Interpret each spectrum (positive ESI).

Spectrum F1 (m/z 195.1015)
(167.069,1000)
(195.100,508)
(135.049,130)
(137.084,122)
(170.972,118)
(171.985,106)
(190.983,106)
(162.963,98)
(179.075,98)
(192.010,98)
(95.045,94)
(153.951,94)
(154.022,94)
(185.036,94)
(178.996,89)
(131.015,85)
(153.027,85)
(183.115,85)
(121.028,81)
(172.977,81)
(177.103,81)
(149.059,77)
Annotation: Ion C11H15O3+, likely [M+H]+ of C11H14O3; structure open. Observed at 6.0 min.

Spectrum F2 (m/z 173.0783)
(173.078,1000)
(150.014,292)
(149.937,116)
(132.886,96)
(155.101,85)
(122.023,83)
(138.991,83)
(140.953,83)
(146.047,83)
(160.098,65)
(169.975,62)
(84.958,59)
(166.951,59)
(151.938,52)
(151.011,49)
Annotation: Best ion formula, uncertain: C6H14NaO4+. This spectrum alone may not be enough to confirm it. Observed at 6.8 min.

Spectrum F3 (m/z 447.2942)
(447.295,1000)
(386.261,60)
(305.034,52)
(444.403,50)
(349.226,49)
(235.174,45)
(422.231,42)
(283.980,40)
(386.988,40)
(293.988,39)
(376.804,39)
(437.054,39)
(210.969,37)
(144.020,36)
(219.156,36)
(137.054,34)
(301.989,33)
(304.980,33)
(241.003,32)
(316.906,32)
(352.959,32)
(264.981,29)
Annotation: Best ion formula, uncertain: C21H44NaO8+. Another ion of the same compound would help confirm this. Observed at 4.4 min.

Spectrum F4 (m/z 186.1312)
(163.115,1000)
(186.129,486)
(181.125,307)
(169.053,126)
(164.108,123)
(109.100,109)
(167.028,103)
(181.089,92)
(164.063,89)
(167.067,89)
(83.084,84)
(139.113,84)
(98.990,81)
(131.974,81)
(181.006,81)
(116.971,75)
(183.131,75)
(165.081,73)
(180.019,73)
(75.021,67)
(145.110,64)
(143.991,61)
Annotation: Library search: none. No confident formula. Observed at 3.5 min.

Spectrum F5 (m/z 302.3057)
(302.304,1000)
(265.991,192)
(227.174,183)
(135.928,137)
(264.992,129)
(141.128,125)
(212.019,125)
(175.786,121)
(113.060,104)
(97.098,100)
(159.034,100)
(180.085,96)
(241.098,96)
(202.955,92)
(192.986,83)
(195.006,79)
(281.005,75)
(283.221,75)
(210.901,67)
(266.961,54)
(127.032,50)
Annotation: Best ion formula, uncertain: C18H40NO2+. Observed at 6.3 min.

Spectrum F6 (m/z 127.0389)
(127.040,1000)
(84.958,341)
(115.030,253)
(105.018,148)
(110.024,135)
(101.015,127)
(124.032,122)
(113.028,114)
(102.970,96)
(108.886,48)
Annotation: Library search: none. No confident formula. Observed at 6.0 min.

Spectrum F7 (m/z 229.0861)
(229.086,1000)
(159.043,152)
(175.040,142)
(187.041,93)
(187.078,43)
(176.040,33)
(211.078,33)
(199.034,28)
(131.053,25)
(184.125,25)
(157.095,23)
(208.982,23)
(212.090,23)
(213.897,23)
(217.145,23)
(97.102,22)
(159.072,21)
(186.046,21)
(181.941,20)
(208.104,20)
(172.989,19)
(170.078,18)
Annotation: Ion C14H13O3+, likely [M+H]+ of C14H12O3; structure open. Observed at 5.5 min.

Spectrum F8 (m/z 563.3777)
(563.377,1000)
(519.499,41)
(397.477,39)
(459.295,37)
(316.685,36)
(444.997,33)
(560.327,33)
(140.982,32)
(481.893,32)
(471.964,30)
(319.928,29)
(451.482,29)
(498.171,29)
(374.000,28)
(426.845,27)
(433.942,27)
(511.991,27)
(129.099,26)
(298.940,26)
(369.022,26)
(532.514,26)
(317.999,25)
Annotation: Best ion formula, uncertain: C27H56NaO10+. Another ion of the same compound would help confirm this. Observed at 5.4 min.

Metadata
MS platform: maXis
Run type: blank
Project: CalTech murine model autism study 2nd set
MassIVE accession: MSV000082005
